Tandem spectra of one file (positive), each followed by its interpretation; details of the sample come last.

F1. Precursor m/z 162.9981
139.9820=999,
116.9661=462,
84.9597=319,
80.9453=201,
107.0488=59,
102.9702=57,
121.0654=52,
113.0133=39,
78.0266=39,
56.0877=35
Reads as inorganic or metal-containing ion. Confidence 0.80. It comes off at 1.0 min.

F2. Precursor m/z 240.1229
240.1226=999 <C12H18NO4+ (precursor)>,
140.0702=588 <C7H10NO2+>,
101.0598=186 <C5H9O2+>,
198.0757=142 <C9H12NO4+ (loss of C3H6)>,
55.0547=87 <C4H7+>,
112.8768=44,
194.0814=44 <C10H12NO3+ (loss of C2H6O)>,
138.0536=43,
100.9824=39,
84.9599=37,
54.9986=30
Likely formula C12H17NO4 ([M+H]+, ion C12H18NO4+). This scan alone may not settle the call. Confidence 0.70. It comes off at 1.1 min.

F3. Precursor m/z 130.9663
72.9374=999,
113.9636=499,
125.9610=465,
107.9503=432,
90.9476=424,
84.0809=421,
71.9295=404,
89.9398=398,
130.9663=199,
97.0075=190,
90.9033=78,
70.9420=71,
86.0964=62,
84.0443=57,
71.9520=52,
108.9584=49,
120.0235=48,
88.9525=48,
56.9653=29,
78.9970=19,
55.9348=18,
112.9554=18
Reads as inorganic or metal-containing ion. Confidence 0.80. It comes off at 1.1 min.

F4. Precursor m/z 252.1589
252.1591=999 <C14H22NO3+ (precursor)>,
190.1222=115 <C12H16NO+ (loss of C2H6O2)>,
84.0810=102 <C5H10N+>,
152.1067=91 <C9H14NO+>,
206.0927=81 <C12H14O3+•>
Best ion formula, uncertain: C14H22NO3+. This scan alone may not settle the call. Confidence 0.72. It comes off at 1.1 min.

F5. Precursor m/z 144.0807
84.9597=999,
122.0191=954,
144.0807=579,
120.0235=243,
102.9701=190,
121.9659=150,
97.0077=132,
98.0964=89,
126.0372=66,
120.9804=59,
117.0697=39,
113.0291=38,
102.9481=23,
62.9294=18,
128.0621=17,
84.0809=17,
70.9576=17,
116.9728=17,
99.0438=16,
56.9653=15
Best ion formula, uncertain: C10H10N+. This spectrum alone may not be enough to confirm it. Some main peaks are unassigned, so the spectrum may be mixed. It comes off at 0.9 min.

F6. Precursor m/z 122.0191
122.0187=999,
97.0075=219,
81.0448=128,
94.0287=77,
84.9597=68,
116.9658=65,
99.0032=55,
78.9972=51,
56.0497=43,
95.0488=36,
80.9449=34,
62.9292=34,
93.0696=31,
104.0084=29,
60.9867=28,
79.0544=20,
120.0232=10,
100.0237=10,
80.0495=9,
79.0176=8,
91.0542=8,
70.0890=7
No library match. No confident formula. Neutral losses: H2O to 104.0084. It comes off at 1.1 min.

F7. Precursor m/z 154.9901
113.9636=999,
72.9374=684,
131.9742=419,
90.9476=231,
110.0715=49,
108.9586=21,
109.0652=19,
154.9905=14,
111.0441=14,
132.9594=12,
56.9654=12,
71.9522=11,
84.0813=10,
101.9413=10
Reads as inorganic or metal-containing ion. Confidence 0.80. It comes off at 1.2 min.

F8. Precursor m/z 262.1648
202.1435=999 <C10H20NO3+ (loss of C2H4O2)>,
86.0968=249 <C5H12N+>,
262.1657=215 <C12H24NO5+ (precursor)>,
188.0710=71,
146.0607=60 <C9H8NO+>,
72.0448=57 <C3H6NO+>,
132.1021=51 <C6H14NO2+>,
170.0302=41,
84.0807=40,
186.1871=37
Likely formula C12H23NO5 ([M+H]+, ion C12H24NO5+). Confidence 0.72. It comes off at 1.0 min.

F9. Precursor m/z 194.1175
194.1174=999 <C11H16NO2+ (precursor)>,
135.0439=600 <C8H7O2+ (loss of C3H9N)>,
58.0655=195 <C3H8N+>,
107.0494=37 <C7H7O+ (loss of C4H9NO)>,
136.0473=17,
192.1039=11
Likely formula C11H16NO2 ([M]+, ion C11H16NO2+). Confidence 0.88. It comes off at 1.1 min.
Structure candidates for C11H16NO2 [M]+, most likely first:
  (4-carboxyphenyl)methyl-trimethylazanium, C[N+](C)(C)Cc1ccc(C(=O)O)cc1: 0.50
  (3-carboxyphenyl)methyl-trimethylazanium, C[N+](C)(C)Cc1cccc(C(=O)O)c1: 0.06
  not listed: 0.44

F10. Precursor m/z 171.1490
148.9771=999,
171.1492=959 <C9H19N2O+ (precursor)>,
89.0709=890 <C3H9N2O+ (loss of C6H10)>,
72.0447=750 <C3H6NO+ (loss of C6H13N)>,
130.9663=482,
154.1226=309 <C9H16NO+ (loss of NH3)>,
89.9398=250,
107.9506=238,
125.9610=226,
83.0856=222 <C6H11+ (loss of C3H8N2O)>,
109.1013=165 <C8H13+ (loss of CH6N2O)>,
72.0809=65 <C4H10N+ (loss of C5H9NO)>,
56.0499=62 <C3H6N+>,
71.9295=52,
144.0808=49,
141.9704=47,
147.9453=45,
56.9654=44,
81.9914=42,
95.0853=42 <C7H11+ (loss of C2H8N2O)>,
55.0547=39,
156.9196=39
Best ion formula, uncertain: C9H19N2O+. Confidence 0.86. It comes off at 1.2 min.

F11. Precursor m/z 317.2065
84.0808=999 <C5H10N+>,
128.0703=440 <C6H10NO2+>,
130.0860=387 <C6H12NO2+>,
142.0862=258 <C7H12NO2+>,
203.1021=258 <C8H15N2O4+>,
317.2057=200 <C15H29N2O5+ (precursor)>,
82.0652=100 <C5H8N+>,
98.0964=100 <C6H12N+>,
186.0760=66 <C8H12NO4+>,
70.0654=56 <C4H8N+>,
154.8271=45,
247.2211=44,
272.0926=43,
51.9386=36,
56.0876=36,
56.0472=34,
76.9008=33
Likely formula C15H28N2O5 ([M+H]+, ion C15H29N2O5+). Confidence 0.88. It comes off at 1.1 min.

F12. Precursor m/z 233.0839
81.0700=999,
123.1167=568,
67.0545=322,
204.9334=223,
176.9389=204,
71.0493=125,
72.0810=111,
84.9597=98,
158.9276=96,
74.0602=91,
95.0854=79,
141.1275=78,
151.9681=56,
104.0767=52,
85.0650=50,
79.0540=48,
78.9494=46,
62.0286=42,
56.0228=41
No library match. No confident formula. Small ions: 141.1275 C9H17O+, 123.1167 C9H15+, 95.0854 C7H11+, 85.0650 C5H9O+, 81.0700 C6H9+, 71.0493 C4H7O+, 67.0545 C5H7+. It comes off at 1.2 min.

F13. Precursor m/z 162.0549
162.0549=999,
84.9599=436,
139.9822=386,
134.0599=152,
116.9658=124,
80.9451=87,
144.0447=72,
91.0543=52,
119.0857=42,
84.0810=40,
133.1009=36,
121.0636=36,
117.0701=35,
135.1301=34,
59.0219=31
The ion is C9H8NO2+. This scan alone may not settle the call. It comes off at 1.0 min.

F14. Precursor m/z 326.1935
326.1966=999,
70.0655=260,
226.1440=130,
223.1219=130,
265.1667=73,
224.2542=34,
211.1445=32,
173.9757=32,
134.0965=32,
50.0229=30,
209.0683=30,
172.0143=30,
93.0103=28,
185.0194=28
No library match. No confident formula. Small ions: 134.0965 C9H12N+, 70.0655 C4H8N+. It comes off at 1.0 min.

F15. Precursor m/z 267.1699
72.0810=999 <C4H10N+ (*CCCCN)>,
250.1439=897 <C14H20NO3+ (loss of NH3)>,
137.0594=779 <C8H9O2+ (*Cc1ccc(O)c(OC)c1)>,
267.1705=745 <C14H23N2O3+ (precursor)>,
179.0703=152 <C10H11O3+ (*C(=O)CCc1ccc(O)c(OC)c1)>,
84.0809=100 <C5H10N+>,
221.1283=85 <C12H17N2O2+ (loss of C2H6O)>,
145.9902=72
[M+H]+ of C14H22N2O3, probably COc1cc(CCC(=O)NCCCCN)ccc1O. Confidence 0.77. It comes off at 0.8 min.
Structure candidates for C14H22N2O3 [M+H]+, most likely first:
  COc1cc(CCC(=O)NCCCCN)ccc1O: 0.77
  not listed: 0.23

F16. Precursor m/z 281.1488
281.1491=999 <C14H21N2O4+ (precursor)>,
147.0918=459 <C9H11N2+>,
259.3229=59,
52.0587=51,
96.0621=47,
52.8940=40
Likely formula C14H20N2O4 ([M+H]+, ion C14H21N2O4+). This scan alone may not settle the call. Confidence 0.78. It comes off at 1.3 min.

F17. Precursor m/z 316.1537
316.1539=999 <C18H22NO4+ (precursor)>,
216.1021=348 <C13H14NO2+>,
84.0808=133 <C5H10N+>,
55.0546=104 <C4H7+>,
285.1354=94 <C17H19NO3+•>,
258.3113=88,
86.0965=84 <C5H12N+>,
272.3149=82,
70.0652=72 <C4H8N+>,
127.9327=68,
298.2126=68,
94.0552=66,
159.7981=65,
303.2880=65,
87.9739=65,
262.0168=63
Best ion formula, uncertain: C18H22NO4+. Confidence 0.82. It comes off at 1.3 min.

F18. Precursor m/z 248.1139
248.1139=999 <C11H14N5O2+ (precursor)>,
230.1045=137 <C11H12N5O+ (loss of H2O)>,
201.1021=126,
158.0604=58,
215.0798=49 <C10H9N5O+•>,
192.9103=34,
84.9599=31,
70.0657=30 <C4H8N+>,
86.0965=29,
103.9889=23,
204.0484=22
Best ion formula, uncertain: C11H14N5O2+. Confidence 0.62. It comes off at 0.9 min.
Structure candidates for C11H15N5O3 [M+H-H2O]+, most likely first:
  Galidesivir, N=c1[nH]cnc2c(C3NC(CO)C(O)C3O)c[nH]c12: 0.17
  not listed: 0.83

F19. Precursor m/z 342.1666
156.0767=999 <C6H10N3O2+>,
110.0712=844 <C5H8N3+>,
296.1968=103,
342.1658=48 <C15H24N3O6+ (precursor)>,
143.1067=42 <C8H15O2+>,
95.0604=33,
73.0284=25,
327.1476=24,
134.0965=24,
284.1368=19,
84.0809=19,
70.0657=19,
263.1141=18,
152.0802=17
Best ion formula, uncertain: C15H24N3O6+. This scan alone may not settle the call. Confidence 0.70. It comes off at 1.1 min.

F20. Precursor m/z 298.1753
110.0712=999 <C5H8N3+>,
298.1753=841 <C14H24N3O4+ (precursor)>,
156.0770=244 <C6H10N3O2+>,
84.0809=135 <C5H10N+>,
247.2777=79,
95.0603=61 <C5H7N2+>,
256.7228=59,
86.8766=57,
62.0678=54,
81.1017=46
Likely formula C14H23N3O4 ([M+H]+, ion C14H24N3O4+). Confidence 0.71. It comes off at 0.9 min.

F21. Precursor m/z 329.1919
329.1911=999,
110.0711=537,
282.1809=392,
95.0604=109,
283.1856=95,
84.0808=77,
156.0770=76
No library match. Tentative formulas, best first: C13H25N6O4+ 0.10. Small ions: 110.0711 C5H8N3+, 95.0604 C5H7N2+, 84.0808 C5H10N+. It comes off at 1.3 min.

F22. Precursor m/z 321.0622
159.0277=999 <C5H4N4NaO+>,
84.0808=147 <C5H10N+>,
275.1856=133,
130.0863=48 <C6H12NO2+>,
236.8733=40,
217.9312=33,
111.9169=33
[M+Na]+ of C11H14N4O4S; best candidate, uncertain: 5'-Methylthioinosine, CSCC1OC(n2cnc3c(=O)[nH]cnc32)C(O)C1O. Confidence 0.54. It comes off at 1.2 min.
Structure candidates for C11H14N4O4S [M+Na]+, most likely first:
  5'-Methylthioinosine, CSCC1OC(n2cnc3c(=O)[nH]cnc32)C(O)C1O: 0.54
  CC1(n2cnc3c(=O)[nH]cnc32)OC(CO)C(O)C1S: 0.05
  CSC1OC(Cn2cnc3c(=O)[nH]cnc32)C(O)C1O: 0.04
  not listed: 0.37

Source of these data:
Species: Mus musculus
Mass spectrometer: Q Exactive
Study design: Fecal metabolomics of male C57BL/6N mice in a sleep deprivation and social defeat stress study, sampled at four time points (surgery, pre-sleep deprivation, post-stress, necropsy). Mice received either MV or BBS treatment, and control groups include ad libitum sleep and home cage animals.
Strain: C57BL/6N
Sleep: ad libitum
Method: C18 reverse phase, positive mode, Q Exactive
Material: stool
Time: post stress
Latitude and longitude as deposited: 42.06 N, 87.67 W
Treatment: MV
Extract: methanol-water (1:1)
Title: ONR Primary - Stool
Repository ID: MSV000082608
